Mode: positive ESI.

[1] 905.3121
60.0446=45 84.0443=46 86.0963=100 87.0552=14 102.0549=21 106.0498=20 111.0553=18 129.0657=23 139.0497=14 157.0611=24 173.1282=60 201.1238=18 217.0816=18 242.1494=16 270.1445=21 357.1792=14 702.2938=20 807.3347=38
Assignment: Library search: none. No confident formula. Precursor loses H3PO4 to 807.3347. Low-mass fragments fit 173.1282 C8H17N2O2+, 157.0611 C6H9N2O3+, 139.0497 C6H7N2O2+, 129.0657 C5H9N2O2+, 111.0553 C5H7N2O+, 106.0498 C3H8NO3+, 102.0549 C4H8NO2+, 87.0552 C3H7N2O+, 86.0963 C5H12N+, 84.0443 C4H6NO+, 60.0446 C2H6NO+. Commonly read as 86.0963 (leucine or isoleucine immonium), 84.0443 (glutamate or glutamine fragment), though other structures fit. RT = 2.8 min

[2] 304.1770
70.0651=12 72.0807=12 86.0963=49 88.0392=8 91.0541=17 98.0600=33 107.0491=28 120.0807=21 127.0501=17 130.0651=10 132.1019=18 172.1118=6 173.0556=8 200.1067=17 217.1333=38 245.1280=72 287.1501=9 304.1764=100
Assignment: C15H22N5O2+; most likely C15H21N5O2 as [M+H]+. No structure assigned. Confidence 0.73. RT = 3.0 min.
Fragment ions: 304.1764 precursor; 287.1501 C15H19N4O2+; 245.1280 C14H17N2O2+; 217.1333 C13H17N2O+; 200.1067 C13H14NO+; 172.1118 C12H14N+; 132.1019 C6H14NO2+; 130.0651 C9H8N+; 127.0501 C5H7N2O2+; 120.0807 C8H10N+; 107.0491 C7H7O+; 98.0600 C5H8NO+; 91.0541 C7H7+; 88.0392 C3H6NO2+; 86.0963 C5H12N+; 72.0807 C4H10N+; 70.0651 C4H8N+
Chance of each structure for C15H21N5O2 [M+H]+: 0.48 N=C(N)NCCCC1NC(=O)C(Cc2ccccc2)NC1=O; 0.52 other

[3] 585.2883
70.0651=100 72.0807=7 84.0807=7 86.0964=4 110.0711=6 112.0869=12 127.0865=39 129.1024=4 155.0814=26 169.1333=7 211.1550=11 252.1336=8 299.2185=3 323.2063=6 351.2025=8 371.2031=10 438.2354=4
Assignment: C25H41N6O10+; most likely C25H40N6O10 as [M+H]+. No structure assigned. Likely class: Polypeptides. A better scan would help confirm this. Confidence 0.89. RT = 3.2 min.
Fragment ions: 438.2354 C20H32N5O6+; 351.2025 C17H27N4O4+; 252.1336 C12H18N3O3+; 211.1550 C10H19N4O+; 169.1333 C9H17N2O+; 155.0814 C7H11N2O2+; 129.1024 C6H13N2O+; 127.0865 C6H11N2O+; 112.0869 C5H10N3+; 110.0711 C5H8N3+; 86.0964 C5H12N+; 84.0807 C5H10N+; 72.0807 C4H10N+; 70.0651 C4H8N+
Chance of each structure for C25H40N6O10 [M+H]+: 0.17 CC(C)C(NC(=O)C1CCCN1C(=O)C1CCCN1C(=O)CN)C(=O)NC(CO)C(=O)NC(CCC(=O)O)C(=O)O (in silico); 0.83 other

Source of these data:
Organism or sample type: Mus musculus
Mass spectrometer: Q Exactive
Study: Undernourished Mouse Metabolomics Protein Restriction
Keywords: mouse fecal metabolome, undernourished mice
